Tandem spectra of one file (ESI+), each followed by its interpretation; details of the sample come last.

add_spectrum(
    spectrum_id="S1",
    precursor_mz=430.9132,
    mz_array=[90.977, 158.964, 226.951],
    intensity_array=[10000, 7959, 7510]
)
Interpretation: Likely salt cluster ion: C6H6O12Na7+. Retention time: 352 s.

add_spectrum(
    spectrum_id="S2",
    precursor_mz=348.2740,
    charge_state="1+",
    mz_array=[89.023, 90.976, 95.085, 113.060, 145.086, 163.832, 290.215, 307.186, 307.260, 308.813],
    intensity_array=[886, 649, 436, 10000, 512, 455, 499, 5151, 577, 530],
    annotation=["C3H5O3+", "", "C7H11+", "C6H9O2+", "C7H13O3+", "", "", "", "", ""]
)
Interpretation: Best ion formula, uncertain: C18H38NO5+. This scan alone may not settle the call. Retention time: 354 s.

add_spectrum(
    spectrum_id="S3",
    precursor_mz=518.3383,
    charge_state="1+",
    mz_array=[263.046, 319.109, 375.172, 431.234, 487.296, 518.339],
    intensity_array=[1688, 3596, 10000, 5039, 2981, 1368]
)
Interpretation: Candidate ion formulas, none certain: C30H49NO4P+ (score 0.40, explains 100%). Precursor loses CH5N to 487.296. Retention time: 368 s.

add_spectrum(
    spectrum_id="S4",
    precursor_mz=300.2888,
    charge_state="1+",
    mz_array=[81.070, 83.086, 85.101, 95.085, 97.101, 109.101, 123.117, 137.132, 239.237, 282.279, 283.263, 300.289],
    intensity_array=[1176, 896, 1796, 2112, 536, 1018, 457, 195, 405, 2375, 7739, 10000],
    annotation=["C6H9+", "C6H11+", "C6H13+", "C7H11+", "C7H13+", "C8H13+", "C9H15+", "", "C16H31O+ (C2H7NO lost)", "C18H36NO+ (H2O lost)", "C18H35O2+ (NH3 lost)", "C18H38NO2+ (precursor)"]
)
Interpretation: Likely Palmitoylethanolamide, CCCCCCCCCCCCCCCC(=O)NCCO or a close isomer (C18H37NO2, [M+H]+). Likely class: Organonitrogen compounds. Retention time: 352 s.
Possible structures for C18H37NO2 [M+H]+ (probability): Palmitoylethanolamide, CCCCCCCCCCCCCCCC(=O)NCCO: 76%; 2-aminoethyl hexadecanoate, CCCCCCCCCCCCCCCC(=O)OCCN: 4%; none of these: 20%

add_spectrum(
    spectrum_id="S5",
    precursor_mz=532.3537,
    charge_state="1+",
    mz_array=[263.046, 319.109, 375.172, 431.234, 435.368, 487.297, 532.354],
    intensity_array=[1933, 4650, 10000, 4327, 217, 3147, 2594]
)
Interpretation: Candidate ion formulas, none certain: C31H51NO4P+ (score 0.81, explains 96%). If right, neutral C31H50NO4P, [M+H]+. If C31H51NO4P+: peaks explained: 487.297 C29H44O4P+, 431.234 C25H36O4P+, 375.172 C21H28O4P+, 319.109 C17H20O4P+, 263.046 C13H12O4P+. Precursor loses C2H7N to 487.297. Retention time: 366 s.

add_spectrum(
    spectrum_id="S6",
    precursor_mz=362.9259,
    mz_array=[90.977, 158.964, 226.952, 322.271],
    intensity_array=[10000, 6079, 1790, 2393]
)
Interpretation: Likely inorganic or metal-containing ion. Retention time: 353 s.

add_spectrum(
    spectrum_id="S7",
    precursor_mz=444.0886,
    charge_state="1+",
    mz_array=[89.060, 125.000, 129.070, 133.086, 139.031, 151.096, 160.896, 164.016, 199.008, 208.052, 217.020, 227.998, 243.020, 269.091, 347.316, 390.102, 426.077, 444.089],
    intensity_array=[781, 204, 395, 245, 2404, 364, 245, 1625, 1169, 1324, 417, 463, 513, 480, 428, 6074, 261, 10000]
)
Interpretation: By mass alone: 129.070 C10H9+, 89.060 C4H9O2+. Retention time: 355 s.

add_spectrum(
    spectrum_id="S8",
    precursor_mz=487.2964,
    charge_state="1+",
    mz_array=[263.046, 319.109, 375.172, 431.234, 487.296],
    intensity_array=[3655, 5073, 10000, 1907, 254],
    annotation=["C13H12O4P+", "C17H20O4P+", "C21H28O4P+", "C25H36O4P+ (C4H8 lost)", "C29H44O4P+ (precursor)"]
)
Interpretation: Tentatively CC(C)(C)c1cc2c(c(C(C)(C)C)c1)OP(=O)(O)Oc1c(cc(C(C)(C)C)cc1C(C)(C)C)C2 (C29H43O4P, [M+H]+). Likely class: Organic phosphoric acids and derivatives. Retention time: 367 s.
Possible structures for C29H43O4P [M+H]+ (probability): CC(C)(C)c1cc2c(c(C(C)(C)C)c1)OP(=O)(O)Oc1c(cc(C(C)(C)C)cc1C(C)(C)C)C2: 54%; CC(C)(C)c1ccc2c(C(C)(C)C)c1Cc1c(C(C)(C)C)ccc(c1C(C)(C)C)OP(=O)(O)O2: 4%; COP1(=O)Oc2c(cc(C(C)(C)C)cc2C(C)(C)C)-c2cc(C(C)(C)C)cc(C(C)(C)C)c2O1: 4%; CC(C)(C)c1cc2c(c(C(C)(C)C)c1)Cc1c(cc(C(C)(C)C)cc1C(C)(C)C)OP(=O)(O)O2: 4%; none of these: 34%

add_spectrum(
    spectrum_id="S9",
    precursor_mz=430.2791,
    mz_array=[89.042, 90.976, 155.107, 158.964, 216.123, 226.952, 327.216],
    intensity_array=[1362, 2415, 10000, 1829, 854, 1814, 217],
    annotation=["", "", "C9H15O2+", "", "C10H18NO4+", "", ""]
)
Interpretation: Best ion formula, uncertain: C22H40NO7+. Retention time: 366 s.

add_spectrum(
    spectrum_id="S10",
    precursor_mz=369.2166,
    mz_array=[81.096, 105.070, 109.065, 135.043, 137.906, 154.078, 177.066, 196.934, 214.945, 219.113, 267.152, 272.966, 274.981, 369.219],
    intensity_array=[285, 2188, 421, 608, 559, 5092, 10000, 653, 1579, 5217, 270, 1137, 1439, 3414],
    annotation=["", "C8H9+", "C7H9O+", "C8H7O2+", "", "C12H10+•", "C9H9N2O2+", "", "", "C12H15N2O2+", "", "", "", "C22H29N2O3+ (precursor)"]
)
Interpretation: C22H29N2O3+; most likely C22H28N2O3 as [M+H]+. No structure assigned. Retention time: 352 s.

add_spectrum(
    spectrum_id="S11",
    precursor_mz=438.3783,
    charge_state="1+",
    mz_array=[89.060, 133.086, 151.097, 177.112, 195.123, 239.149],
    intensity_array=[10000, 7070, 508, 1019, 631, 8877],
    annotation=["", "", "C6H15O4+", "", "C8H19O5+", "C10H23O6+"]
)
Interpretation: C23H52NO6+; most likely C23H48O6 as [M+NH4]+. No structure assigned. Likely class: Organooxygen compounds. Retention time: 363 s.
Possible structures for C23H48O6 [M+NH4]+ (probability): 2-[2-[2-[2-(2-tridecoxyethoxy)ethoxy]ethoxy]ethoxy]ethanol, CCCCCCCCCCCCCOCCOCCOCCOCCOCCO: 20%; CCCCCCCCCCCC(C)OCCOCCOCCOCCOCCO (in silico): 11%; none of these: 69%

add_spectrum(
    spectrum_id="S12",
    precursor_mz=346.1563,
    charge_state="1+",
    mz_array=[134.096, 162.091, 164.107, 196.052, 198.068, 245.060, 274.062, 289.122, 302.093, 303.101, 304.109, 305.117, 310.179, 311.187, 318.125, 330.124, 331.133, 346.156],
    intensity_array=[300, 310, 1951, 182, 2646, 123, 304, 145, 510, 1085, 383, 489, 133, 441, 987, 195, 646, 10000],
    annotation=["C9H12N+", "C10H12NO+", "C10H14NO+", "C10H11ClNO+", "C10H13ClNO+", "", "C15H13ClNO2+ (C5H12 lost)", "", "C17H17ClNO2+ (C3H8 lost)", "C17H18ClNO2+•", "C17H19ClNO2+ (C3H6 lost)", "C17H20ClNO2+•", "C20H24NO2+ (HCl lost)", "C20H25NO2+•", "C18H21ClNO2+ (C2H4 lost)", "C19H21ClNO2+ (CH4 lost)", "C19H22ClNO2+•", "C20H25ClNO2+ (precursor)"]
)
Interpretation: C20H25ClNO2+; most likely C20H24ClNO2 as [M+H]+. No structure assigned. Retention time: 360 s.
Possible structures for C20H24ClNO2 [M+H]+ (probability): CC1=CC(=O)C(C(C)C)=CC1=Nc1cc(C(C)C)c(O)c(Cl)c1C (in silico): 11%; none of these: 89%

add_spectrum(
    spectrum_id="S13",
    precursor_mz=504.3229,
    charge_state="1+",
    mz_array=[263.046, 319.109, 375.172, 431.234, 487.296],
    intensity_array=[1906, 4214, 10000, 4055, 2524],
    annotation=["C13H12O4P+", "C17H20O4P+", "C21H28O4P+", "C25H36O4P+ (C4H11N lost)", "C29H44O4P+ (NH3 lost)"]
)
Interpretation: Tentatively CC(C)(C)c1cc2c(c(C(C)(C)C)c1)OP(=O)(O)Oc1c(cc(C(C)(C)C)cc1C(C)(C)C)C2 (C29H43O4P, [M+NH4]+). Retention time: 359 s.
Possible structures for C29H43O4P [M+NH4]+ (probability): CC(C)(C)c1cc2c(c(C(C)(C)C)c1)OP(=O)(O)Oc1c(cc(C(C)(C)C)cc1C(C)(C)C)C2: 63%; none of these: 37%

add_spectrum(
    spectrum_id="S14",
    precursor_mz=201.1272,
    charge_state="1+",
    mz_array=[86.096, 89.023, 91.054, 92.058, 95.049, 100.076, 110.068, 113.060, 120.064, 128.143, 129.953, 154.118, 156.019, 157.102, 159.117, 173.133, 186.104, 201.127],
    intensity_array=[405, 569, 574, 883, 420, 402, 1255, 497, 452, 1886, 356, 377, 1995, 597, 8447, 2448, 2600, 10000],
    annotation=["", "", "C7H7+", "", "C6H7O+", "", "", "", "", "", "", "", "", "C12H13+ (C2H4O lost)", "C12H15+ (C2H2O lost)", "C13H17+ (CO lost)", "C13H14O+•", "C14H17O+ (precursor)"]
)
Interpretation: The ion is C14H17O+. This scan alone may not settle the call. Retention time: 356 s.
Possible structures for C14H18O2 [M+H-H2O]+ (probability): Pterosin B, Cc1cc2c(c(C)c1CCO)C(=O)C(C)C2: 17%; Cc1cc2c(c(C)c1CO)C(=O)C(C)(C)C2 (in silico): 6%; none of these: 77%

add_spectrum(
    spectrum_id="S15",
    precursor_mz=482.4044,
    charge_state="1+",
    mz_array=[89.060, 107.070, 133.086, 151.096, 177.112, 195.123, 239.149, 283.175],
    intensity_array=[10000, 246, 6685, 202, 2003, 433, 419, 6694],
    annotation=["", "", "", "", "", "C8H19O5+", "C10H23O6+", "C12H27O7+"]
)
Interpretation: C25H56NO7+; most likely C25H52O7 as [M+NH4]+. No structure assigned. Likely class: Organooxygen compounds. Retention time: 361 s.
Possible structures for C25H52O7 [M+NH4]+ (probability): CCCCCCCCCCCCCOCCOCCOCCOCCOCCOCCO: 27%; CCCCCCCCCCCC(C)OCCOCCOCCOCCOCCOCCO (in silico): 8%; none of these: 65%

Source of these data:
Sample origin: Homo sapiens
Acquired on: Q Exactive
Method: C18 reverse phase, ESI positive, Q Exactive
Extract: methanol-water (1:1)
Material: tooth powder
Clinical group: no disease reported
Dataset: phase2 1000 teeth
